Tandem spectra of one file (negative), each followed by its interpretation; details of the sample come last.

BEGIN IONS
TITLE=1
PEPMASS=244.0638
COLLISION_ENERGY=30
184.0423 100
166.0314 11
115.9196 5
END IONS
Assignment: Tentative formulas, best first: C10H14NO4S- (70% of fragment height). Under C10H14NO4S-: assigned ions: 184.0423 C8H10NO2S-, 166.0314 C8H8NOS-. Precursor loses C2H4O2 to 184.0423. Observed at 12.7 min.

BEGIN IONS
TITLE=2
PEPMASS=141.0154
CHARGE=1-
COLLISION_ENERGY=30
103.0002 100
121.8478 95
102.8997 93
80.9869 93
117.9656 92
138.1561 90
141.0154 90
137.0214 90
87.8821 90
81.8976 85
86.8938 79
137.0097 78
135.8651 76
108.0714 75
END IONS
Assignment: Reads as inorganic or metal-containing ion. (p = 0.65). Observed at 12.7 min.

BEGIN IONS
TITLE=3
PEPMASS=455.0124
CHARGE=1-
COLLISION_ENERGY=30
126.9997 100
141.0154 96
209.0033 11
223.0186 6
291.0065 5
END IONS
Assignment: Probably not a sample metabolite as such: magnesium adduct ion, MgC16H15O12S-. (p = 0.65). Observed at 12.7 min.

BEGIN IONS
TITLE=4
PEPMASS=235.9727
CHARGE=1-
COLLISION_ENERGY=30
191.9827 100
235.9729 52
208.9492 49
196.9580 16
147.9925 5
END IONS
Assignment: Reads as inorganic or metal-containing ion. (p = 0.80). Observed at 12.7 min.

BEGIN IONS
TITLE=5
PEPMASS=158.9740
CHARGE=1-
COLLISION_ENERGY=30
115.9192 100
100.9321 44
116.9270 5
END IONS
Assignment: Reads as inorganic or metal-containing ion. (p = 0.80). Observed at 12.7 min.

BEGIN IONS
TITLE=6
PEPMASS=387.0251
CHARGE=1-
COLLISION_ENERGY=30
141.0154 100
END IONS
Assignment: Probably not a sample metabolite as such: salt cluster ion, C10H15O10Na4-. (p = 0.86). Observed at 12.7 min.

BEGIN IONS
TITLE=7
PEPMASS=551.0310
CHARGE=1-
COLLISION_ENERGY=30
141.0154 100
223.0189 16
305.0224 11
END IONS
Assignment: Probably not a sample metabolite as such: salt cluster ion, C14H21O14Na6-. (p = 0.94). Observed at 12.7 min.

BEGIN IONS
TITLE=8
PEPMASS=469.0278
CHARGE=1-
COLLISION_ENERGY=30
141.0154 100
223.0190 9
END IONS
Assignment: Probably not a sample metabolite as such: salt cluster ion, C12H18O12Na5-. (p = 0.52). Observed at 12.7 min.

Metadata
Organism: Homo sapiens
Instrument: Thermo Q Exactive Plus Orbitrap
Preparation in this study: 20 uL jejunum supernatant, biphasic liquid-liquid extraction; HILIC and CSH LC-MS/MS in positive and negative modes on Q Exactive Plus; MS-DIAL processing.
Method: CSH, negative mode
Material: jejunum lumen supernatant
Time: time point 14
Sample metadata: factor: Time point 14
Project: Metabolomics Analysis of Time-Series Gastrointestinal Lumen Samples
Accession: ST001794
